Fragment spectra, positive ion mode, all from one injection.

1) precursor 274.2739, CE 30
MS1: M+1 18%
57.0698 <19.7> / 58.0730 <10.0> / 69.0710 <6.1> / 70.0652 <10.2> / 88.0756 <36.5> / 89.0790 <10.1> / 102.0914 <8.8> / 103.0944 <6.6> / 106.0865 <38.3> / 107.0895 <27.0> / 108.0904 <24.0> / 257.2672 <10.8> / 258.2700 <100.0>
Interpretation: Ion formula C16H36NO2+; adduct and structure open. Some main peaks are unassigned, so the spectrum may be mixed. Retention 4.6 min.

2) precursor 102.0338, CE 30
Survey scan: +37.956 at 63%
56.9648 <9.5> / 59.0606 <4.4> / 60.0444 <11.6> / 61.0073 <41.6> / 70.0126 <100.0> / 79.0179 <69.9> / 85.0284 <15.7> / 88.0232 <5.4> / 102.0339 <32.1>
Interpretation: Formula: undetermined. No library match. Retention 4.6 min.

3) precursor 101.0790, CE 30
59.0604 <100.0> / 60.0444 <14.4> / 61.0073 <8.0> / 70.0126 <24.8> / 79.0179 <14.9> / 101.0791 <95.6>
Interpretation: Formula: undetermined. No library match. The spectrum may be mixed. Retention 4.6 min.

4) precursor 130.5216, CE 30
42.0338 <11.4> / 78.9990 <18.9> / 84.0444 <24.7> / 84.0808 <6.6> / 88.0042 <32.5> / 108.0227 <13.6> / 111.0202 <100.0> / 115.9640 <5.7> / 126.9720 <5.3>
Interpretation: Formula: undetermined. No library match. The spectrum may be mixed. Retention 4.6 min.

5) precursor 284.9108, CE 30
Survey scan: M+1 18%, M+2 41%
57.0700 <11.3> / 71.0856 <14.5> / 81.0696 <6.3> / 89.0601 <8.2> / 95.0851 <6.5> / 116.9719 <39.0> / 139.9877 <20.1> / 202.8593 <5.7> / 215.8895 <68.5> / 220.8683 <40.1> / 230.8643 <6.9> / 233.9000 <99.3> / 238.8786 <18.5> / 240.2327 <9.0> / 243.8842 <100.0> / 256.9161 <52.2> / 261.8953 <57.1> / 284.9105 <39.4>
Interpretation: Likely inorganic or metal-containing ion. Retention 4.6 min.

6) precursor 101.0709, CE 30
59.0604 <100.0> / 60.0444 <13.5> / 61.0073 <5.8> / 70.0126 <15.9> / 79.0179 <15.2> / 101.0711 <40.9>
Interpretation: Neutral losses: C2H2O to 59.0604. Ranked ion formulas (unconfirmed): C4H9N2O+ (score 0.62, explains 53%). If right, neutral C4H8N2O, [M+H]+. Assuming C4H9N2O+: peaks explained: 60.0444 C2H6NO+, 59.0604 C2H7N2+. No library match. The spectrum may be mixed. Retention 4.6 min.

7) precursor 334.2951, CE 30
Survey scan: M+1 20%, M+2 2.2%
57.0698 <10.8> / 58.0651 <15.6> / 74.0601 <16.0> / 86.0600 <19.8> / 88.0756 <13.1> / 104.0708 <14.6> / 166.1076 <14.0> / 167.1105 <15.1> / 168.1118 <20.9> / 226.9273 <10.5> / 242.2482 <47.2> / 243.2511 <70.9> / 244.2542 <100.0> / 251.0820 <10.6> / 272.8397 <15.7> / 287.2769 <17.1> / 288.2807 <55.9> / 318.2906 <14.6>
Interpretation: Ion formula C18H40NO4+; adduct and structure open. A better scan would help confirm this. Some main peaks are unassigned, so the spectrum may be mixed. Retention 4.7 min.

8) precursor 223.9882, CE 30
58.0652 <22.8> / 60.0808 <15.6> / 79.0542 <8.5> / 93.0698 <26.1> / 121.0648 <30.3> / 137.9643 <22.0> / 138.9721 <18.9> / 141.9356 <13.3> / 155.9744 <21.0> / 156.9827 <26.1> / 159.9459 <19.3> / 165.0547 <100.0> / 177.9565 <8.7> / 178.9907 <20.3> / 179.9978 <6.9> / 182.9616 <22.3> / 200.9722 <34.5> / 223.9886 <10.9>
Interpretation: Probably not a sample metabolite as such: iron adduct ion, FeC7H8N2O3+. A better scan would help confirm this. The spectrum may be mixed. Retention 4.7 min.

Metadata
Organism or sample type: Lacticaseibacillus casei
Instrument: Thermo Orbitrap Exploris 120
This injection: treatment: hydrogen peroxide oxidative stress; material: bacterial cells; genotype: wild type; medium: MRS; method: positive ion mode, reversed phase; time: 2 hours; dose: 1.5 mM
Study: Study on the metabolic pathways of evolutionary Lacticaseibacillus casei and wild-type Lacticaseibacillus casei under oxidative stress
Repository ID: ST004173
